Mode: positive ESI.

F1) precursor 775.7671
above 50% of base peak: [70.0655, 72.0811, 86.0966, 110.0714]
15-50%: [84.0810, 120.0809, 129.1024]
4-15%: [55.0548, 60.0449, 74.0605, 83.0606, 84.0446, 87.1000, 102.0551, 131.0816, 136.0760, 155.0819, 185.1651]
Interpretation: Fragments with one fitting formula: 155.0819 C7H11N2O2+, 136.0760 C8H10NO+, 131.0816 C5H11N2O2+, 129.1024 C6H13N2O+, 120.0809 C8H10N+, 110.0714 C5H8N3+, 86.0966 C5H12N+, 84.0810 C5H10N+, 84.0446 C4H6NO+, 74.0605 C3H8NO+, 72.0811 C4H10N+, 70.0655 C4H8N+, 60.0449 C2H6NO+, 55.0548 C4H7+. No confident formula. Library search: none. RT 4.4 min.

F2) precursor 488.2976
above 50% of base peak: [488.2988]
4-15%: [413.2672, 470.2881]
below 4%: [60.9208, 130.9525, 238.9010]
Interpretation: Likely glycocholic acid, CC(CCC(=O)NCC(=O)O)C1CCC2C3C(O)CC4CC(O)CCC4(C)C3CC(O)C12C or a close isomer (C26H43NO6, [M+Na]+). (p = 0.78). RT 4.5 min.
Ranked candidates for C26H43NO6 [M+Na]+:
CC(CCC(=O)NCC(=O)O)C1CCC2C3(O)CCC4CC(O)CCC4(C)C3CC(O)C12C 22%
CC(CCC(=O)NCC(=O)O)C1CCC2C3CC(O)C4CC(O)CCC4(C)C3CC(O)C12C 14%
glycocholic acid, CC(CCC(=O)NCC(=O)O)C1CCC2C3C(O)CC4CC(O)CCC4(C)C3CC(O)C12C 9%
something else 55%
Annotated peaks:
488.2988: precursor
470.2881: C26H41NNaO5+ (H2O lost)
413.2672: C24H38NaO4+ (C2H5NO2 lost)

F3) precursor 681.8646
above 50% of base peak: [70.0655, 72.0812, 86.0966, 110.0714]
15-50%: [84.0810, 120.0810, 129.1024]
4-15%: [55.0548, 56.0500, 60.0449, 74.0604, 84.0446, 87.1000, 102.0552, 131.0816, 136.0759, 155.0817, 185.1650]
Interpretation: Fragments with one fitting formula: 155.0817 C7H11N2O2+, 136.0759 C8H10NO+, 131.0816 C5H11N2O2+, 129.1024 C6H13N2O+, 120.0810 C8H10N+, 110.0714 C5H8N3+, 102.0552 C4H8NO2+, 86.0966 C5H12N+, 84.0810 C5H10N+, 84.0446 C4H6NO+, 74.0604 C3H8NO+, 72.0812 C4H10N+, 70.0655 C4H8N+, 60.0449 C2H6NO+, 56.0500 C3H6N+, 55.0548 C4H7+. No confident formula. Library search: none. RT 4.4 min.

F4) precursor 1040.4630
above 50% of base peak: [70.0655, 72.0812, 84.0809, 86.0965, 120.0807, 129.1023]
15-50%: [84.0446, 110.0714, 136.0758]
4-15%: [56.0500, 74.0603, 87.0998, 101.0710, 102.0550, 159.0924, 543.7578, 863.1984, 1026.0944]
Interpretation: Fragments with one fitting formula: 159.0924 C10H11N2+, 136.0758 C8H10NO+, 129.1023 C6H13N2O+, 120.0807 C8H10N+, 110.0714 C5H8N3+, 102.0550 C4H8NO2+, 101.0710 C4H9N2O+, 86.0965 C5H12N+, 84.0809 C5H10N+, 84.0446 C4H6NO+, 74.0603 C3H8NO+, 72.0812 C4H10N+, 70.0655 C4H8N+, 56.0500 C3H6N+. No confident formula. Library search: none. RT 4.3 min.

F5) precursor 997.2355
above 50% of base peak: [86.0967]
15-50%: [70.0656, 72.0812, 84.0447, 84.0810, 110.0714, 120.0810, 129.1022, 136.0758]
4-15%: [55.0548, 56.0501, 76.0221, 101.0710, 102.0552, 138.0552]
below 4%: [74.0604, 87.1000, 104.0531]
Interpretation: Fragments with one fitting formula: 138.0552 C7H8NO2+, 136.0758 C8H10NO+, 129.1022 C6H13N2O+, 120.0810 C8H10N+, 110.0714 C5H8N3+, 102.0552 C4H8NO2+, 101.0710 C4H9N2O+, 86.0967 C5H12N+, 84.0810 C5H10N+, 84.0447 C4H6NO+, 72.0812 C4H10N+, 70.0656 C4H8N+, 56.0501 C3H6N+, 55.0548 C4H7+. No confident formula. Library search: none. RT 5.0 min.

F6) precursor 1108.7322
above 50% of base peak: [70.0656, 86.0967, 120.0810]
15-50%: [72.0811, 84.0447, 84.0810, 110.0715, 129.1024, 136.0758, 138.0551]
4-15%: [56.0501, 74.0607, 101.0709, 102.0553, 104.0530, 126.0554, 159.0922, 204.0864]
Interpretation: Fragments with one fitting formula: 159.0922 C10H11N2+, 138.0551 C7H8NO2+, 136.0758 C8H10NO+, 129.1024 C6H13N2O+, 126.0554 C6H8NO2+, 120.0810 C8H10N+, 110.0715 C5H8N3+, 102.0553 C4H8NO2+, 101.0709 C4H9N2O+, 86.0967 C5H12N+, 84.0810 C5H10N+, 84.0447 C4H6NO+, 74.0607 C3H8NO+, 72.0811 C4H10N+, 70.0656 C4H8N+, 56.0501 C3H6N+. No confident formula. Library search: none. RT 5.1 min.

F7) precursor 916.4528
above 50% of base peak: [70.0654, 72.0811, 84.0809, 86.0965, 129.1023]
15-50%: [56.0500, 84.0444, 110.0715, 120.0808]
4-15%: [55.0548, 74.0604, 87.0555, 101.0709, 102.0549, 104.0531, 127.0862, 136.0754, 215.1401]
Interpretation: Fragments with one fitting formula: 129.1023 C6H13N2O+, 120.0808 C8H10N+, 110.0715 C5H8N3+, 102.0549 C4H8NO2+, 87.0555 C3H7N2O+, 86.0965 C5H12N+, 84.0809 C5H10N+, 84.0444 C4H6NO+, 74.0604 C3H8NO+, 72.0811 C4H10N+, 70.0654 C4H8N+, 56.0500 C3H6N+, 55.0548 C4H7+. No confident formula. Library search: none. RT 4.0 min.

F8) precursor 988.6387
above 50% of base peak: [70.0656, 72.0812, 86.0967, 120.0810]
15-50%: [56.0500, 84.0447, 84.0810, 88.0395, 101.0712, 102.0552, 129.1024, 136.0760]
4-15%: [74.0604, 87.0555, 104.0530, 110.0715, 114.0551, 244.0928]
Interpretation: Fragments with one fitting formula: 136.0760 C8H10NO+, 129.1024 C6H13N2O+, 120.0810 C8H10N+, 114.0551 C5H8NO2+, 110.0715 C5H8N3+, 102.0552 C4H8NO2+, 101.0712 C4H9N2O+, 88.0395 C3H6NO2+, 87.0555 C3H7N2O+, 86.0967 C5H12N+, 84.0810 C5H10N+, 84.0447 C4H6NO+, 74.0604 C3H8NO+, 72.0812 C4H10N+, 70.0656 C4H8N+, 56.0500 C3H6N+. No confident formula. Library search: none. RT 4.8 min.

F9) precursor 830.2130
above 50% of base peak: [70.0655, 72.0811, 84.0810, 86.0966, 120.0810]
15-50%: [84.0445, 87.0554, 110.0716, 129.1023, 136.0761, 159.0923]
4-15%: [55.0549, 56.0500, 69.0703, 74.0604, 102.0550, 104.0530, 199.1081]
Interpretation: Fragments with one fitting formula: 159.0923 C10H11N2+, 136.0761 C8H10NO+, 129.1023 C6H13N2O+, 120.0810 C8H10N+, 110.0716 C5H8N3+, 102.0550 C4H8NO2+, 87.0554 C3H7N2O+, 86.0966 C5H12N+, 84.0810 C5H10N+, 84.0445 C4H6NO+, 74.0604 C3H8NO+, 72.0811 C4H10N+, 70.0655 C4H8N+, 56.0500 C3H6N+. No confident formula. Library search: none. RT 5.2 min.

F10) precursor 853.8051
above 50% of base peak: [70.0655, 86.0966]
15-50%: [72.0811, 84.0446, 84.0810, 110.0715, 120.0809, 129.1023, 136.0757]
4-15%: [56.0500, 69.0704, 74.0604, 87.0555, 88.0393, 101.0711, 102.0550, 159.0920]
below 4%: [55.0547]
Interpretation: Fragments with one fitting formula: 159.0920 C10H11N2+, 136.0757 C8H10NO+, 129.1023 C6H13N2O+, 120.0809 C8H10N+, 110.0715 C5H8N3+, 102.0550 C4H8NO2+, 101.0711 C4H9N2O+, 88.0393 C3H6NO2+, 87.0555 C3H7N2O+, 86.0966 C5H12N+, 84.0810 C5H10N+, 84.0446 C4H6NO+, 74.0604 C3H8NO+, 72.0811 C4H10N+, 70.0655 C4H8N+, 69.0704 C5H9+, 56.0500 C3H6N+. No confident formula. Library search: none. RT 4.9 min.

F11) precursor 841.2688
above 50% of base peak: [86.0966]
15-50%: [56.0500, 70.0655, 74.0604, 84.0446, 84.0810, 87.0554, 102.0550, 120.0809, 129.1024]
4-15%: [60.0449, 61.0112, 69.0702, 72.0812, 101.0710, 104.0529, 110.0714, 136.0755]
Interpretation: Fragments with one fitting formula: 136.0755 C8H10NO+, 129.1024 C6H13N2O+, 120.0809 C8H10N+, 110.0714 C5H8N3+, 102.0550 C4H8NO2+, 101.0710 C4H9N2O+, 87.0554 C3H7N2O+, 86.0966 C5H12N+, 84.0810 C5H10N+, 84.0446 C4H6NO+, 74.0604 C3H8NO+, 72.0812 C4H10N+, 70.0655 C4H8N+, 69.0702 C5H9+, 60.0449 C2H6NO+, 56.0500 C3H6N+. No confident formula. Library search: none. RT 4.0 min.

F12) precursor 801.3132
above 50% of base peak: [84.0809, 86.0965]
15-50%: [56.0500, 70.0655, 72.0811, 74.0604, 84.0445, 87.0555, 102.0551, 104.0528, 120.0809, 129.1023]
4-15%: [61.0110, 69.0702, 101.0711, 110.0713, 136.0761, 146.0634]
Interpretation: Fragments with one fitting formula: 136.0761 C8H10NO+, 129.1023 C6H13N2O+, 120.0809 C8H10N+, 110.0713 C5H8N3+, 102.0551 C4H8NO2+, 101.0711 C4H9N2O+, 87.0555 C3H7N2O+, 86.0965 C5H12N+, 84.0809 C5H10N+, 84.0445 C4H6NO+, 74.0604 C3H8NO+, 72.0811 C4H10N+, 70.0655 C4H8N+, 69.0702 C5H9+, 56.0500 C3H6N+. No confident formula. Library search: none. RT 4.0 min.

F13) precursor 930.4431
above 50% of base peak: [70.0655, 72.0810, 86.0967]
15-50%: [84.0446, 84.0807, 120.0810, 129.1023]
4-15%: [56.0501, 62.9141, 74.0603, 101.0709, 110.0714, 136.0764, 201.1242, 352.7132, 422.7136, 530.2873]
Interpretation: Fragments with one fitting formula: 136.0764 C8H10NO+, 129.1023 C6H13N2O+, 120.0810 C8H10N+, 110.0714 C5H8N3+, 101.0709 C4H9N2O+, 86.0967 C5H12N+, 84.0807 C5H10N+, 84.0446 C4H6NO+, 74.0603 C3H8NO+, 72.0810 C4H10N+, 70.0655 C4H8N+, 56.0501 C3H6N+. No confident formula. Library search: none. RT 4.0 min.

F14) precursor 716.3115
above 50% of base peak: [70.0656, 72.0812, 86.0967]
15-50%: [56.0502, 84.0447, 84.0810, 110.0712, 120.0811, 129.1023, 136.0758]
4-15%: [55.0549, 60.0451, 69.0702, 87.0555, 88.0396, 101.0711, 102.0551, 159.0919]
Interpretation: Fragments with one fitting formula: 136.0758 C8H10NO+, 129.1023 C6H13N2O+, 120.0811 C8H10N+, 110.0712 C5H8N3+, 101.0711 C4H9N2O+, 87.0555 C3H7N2O+, 86.0967 C5H12N+, 84.0810 C5H10N+, 84.0447 C4H6NO+, 72.0812 C4H10N+, 70.0656 C4H8N+, 56.0502 C3H6N+, 55.0549 C4H7+. No confident formula. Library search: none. RT 4.6 min.

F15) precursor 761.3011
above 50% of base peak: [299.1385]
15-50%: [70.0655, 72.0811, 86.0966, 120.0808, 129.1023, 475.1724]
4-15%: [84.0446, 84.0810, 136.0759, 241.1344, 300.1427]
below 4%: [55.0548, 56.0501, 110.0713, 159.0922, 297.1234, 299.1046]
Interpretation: Ion formula probably C39H45N4O12+. (p = 0.62). RT 5.3 min.
Ranked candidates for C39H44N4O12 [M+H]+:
Bilirubin glucuronide, C=CC1=C(C)C(=Cc2[nH]c(Cc3[nH]c(C=C4NC(=O)C(C)=C4C=C)c(C)c3CCC(=O)O)c(CCC(=O)OC3OC(C(=O)O)C(O)C(O)C3O)c2C)NC1=O 30%
mono(glucosyluronic acid)bilirubin, C=CC1=C(C)C(=Cc2[nH]c(Cc3[nH]c(C=C4NC(=O)C(C)=C4C=C)c(C)c3CCC(=O)OC3OC(C(=O)O)C(O)C(O)C3O)c(CCC(=O)O)c2C)NC1=O 15%
something else 55%
Annotated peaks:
475.1724: C23H27N2O9+
299.1385: C17H19N2O3+
241.1344: C15H17N2O+
136.0759: C8H10NO+
129.1023: C6H13N2O+
120.0808: C8H10N+
86.0966: C5H12N+
84.0810: C5H10N+
84.0446: C4H6NO+
72.0811: C4H10N+
70.0655: C4H8N+

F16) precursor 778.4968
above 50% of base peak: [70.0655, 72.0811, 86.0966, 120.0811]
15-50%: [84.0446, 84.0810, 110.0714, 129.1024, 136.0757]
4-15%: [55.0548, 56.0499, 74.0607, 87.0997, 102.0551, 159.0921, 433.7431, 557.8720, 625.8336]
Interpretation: Fragments with one fitting formula: 159.0921 C10H11N2+, 136.0757 C8H10NO+, 129.1024 C6H13N2O+, 120.0811 C8H10N+, 110.0714 C5H8N3+, 102.0551 C4H8NO2+, 86.0966 C5H12N+, 84.0810 C5H10N+, 84.0446 C4H6NO+, 74.0607 C3H8NO+, 72.0811 C4H10N+, 70.0655 C4H8N+, 56.0499 C3H6N+, 55.0548 C4H7+. No confident formula. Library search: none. RT 4.3 min.

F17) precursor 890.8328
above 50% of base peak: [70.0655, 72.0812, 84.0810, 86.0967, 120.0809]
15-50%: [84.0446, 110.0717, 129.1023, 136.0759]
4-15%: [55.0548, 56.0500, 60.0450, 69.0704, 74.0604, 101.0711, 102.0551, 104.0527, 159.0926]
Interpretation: Fragments with one fitting formula: 136.0759 C8H10NO+, 129.1023 C6H13N2O+, 120.0809 C8H10N+, 110.0717 C5H8N3+, 102.0551 C4H8NO2+, 101.0711 C4H9N2O+, 86.0967 C5H12N+, 84.0810 C5H10N+, 84.0446 C4H6NO+, 74.0604 C3H8NO+, 72.0812 C4H10N+, 70.0655 C4H8N+, 60.0450 C2H6NO+, 56.0500 C3H6N+, 55.0548 C4H7+. No confident formula. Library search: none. RT 5.0 min.

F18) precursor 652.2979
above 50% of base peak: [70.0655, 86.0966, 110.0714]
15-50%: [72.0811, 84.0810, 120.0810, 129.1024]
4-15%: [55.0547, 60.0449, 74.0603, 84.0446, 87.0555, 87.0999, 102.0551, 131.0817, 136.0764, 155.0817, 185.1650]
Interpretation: Fragments with one fitting formula: 155.0817 C7H11N2O2+, 136.0764 C8H10NO+, 131.0817 C5H11N2O2+, 129.1024 C6H13N2O+, 120.0810 C8H10N+, 110.0714 C5H8N3+, 102.0551 C4H8NO2+, 86.0966 C5H12N+, 84.0810 C5H10N+, 84.0446 C4H6NO+, 74.0603 C3H8NO+, 72.0811 C4H10N+, 70.0655 C4H8N+, 60.0449 C2H6NO+, 55.0547 C4H7+. Ranked ion formulas (unconfirmed): C33H42N5O9+, score 0.08. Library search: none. RT 4.4 min.

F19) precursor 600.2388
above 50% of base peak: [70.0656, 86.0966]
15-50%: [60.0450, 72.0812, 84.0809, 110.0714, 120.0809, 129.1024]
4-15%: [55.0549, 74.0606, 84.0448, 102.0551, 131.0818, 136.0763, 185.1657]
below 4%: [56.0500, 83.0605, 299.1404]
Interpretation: Fragments with one fitting formula: 136.0763 C8H10NO+, 129.1024 C6H13N2O+, 120.0809 C8H10N+, 110.0714 C5H8N3+, 102.0551 C4H8NO2+, 86.0966 C5H12N+, 84.0809 C5H10N+, 84.0448 C4H6NO+, 74.0606 C3H8NO+, 72.0812 C4H10N+, 70.0656 C4H8N+, 60.0450 C2H6NO+, 55.0549 C4H7+. Ranked ion formulas (unconfirmed): C26H38N3O13+, score 0.10. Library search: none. RT 4.4 min.

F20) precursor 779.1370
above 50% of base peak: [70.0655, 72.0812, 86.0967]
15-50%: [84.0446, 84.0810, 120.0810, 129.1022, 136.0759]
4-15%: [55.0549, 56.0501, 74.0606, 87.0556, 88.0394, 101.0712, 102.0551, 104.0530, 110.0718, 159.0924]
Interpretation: Fragments with one fitting formula: 159.0924 C10H11N2+, 136.0759 C8H10NO+, 129.1022 C6H13N2O+, 120.0810 C8H10N+, 110.0718 C5H8N3+, 102.0551 C4H8NO2+, 101.0712 C4H9N2O+, 86.0967 C5H12N+, 84.0810 C5H10N+, 84.0446 C4H6NO+, 72.0812 C4H10N+, 70.0655 C4H8N+, 56.0501 C3H6N+. No confident formula. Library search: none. RT 4.7 min.

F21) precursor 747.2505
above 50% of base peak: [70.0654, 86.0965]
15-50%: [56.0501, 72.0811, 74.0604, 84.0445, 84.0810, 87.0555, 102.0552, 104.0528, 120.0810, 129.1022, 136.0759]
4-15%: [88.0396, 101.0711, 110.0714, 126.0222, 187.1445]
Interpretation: Fragments with one fitting formula: 136.0759 C8H10NO+, 129.1022 C6H13N2O+, 120.0810 C8H10N+, 110.0714 C5H8N3+, 102.0552 C4H8NO2+, 101.0711 C4H9N2O+, 88.0396 C3H6NO2+, 87.0555 C3H7N2O+, 86.0965 C5H12N+, 84.0810 C5H10N+, 84.0445 C4H6NO+, 74.0604 C3H8NO+, 72.0811 C4H10N+, 70.0654 C4H8N+, 56.0501 C3H6N+. No confident formula. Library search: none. RT 4.0 min.
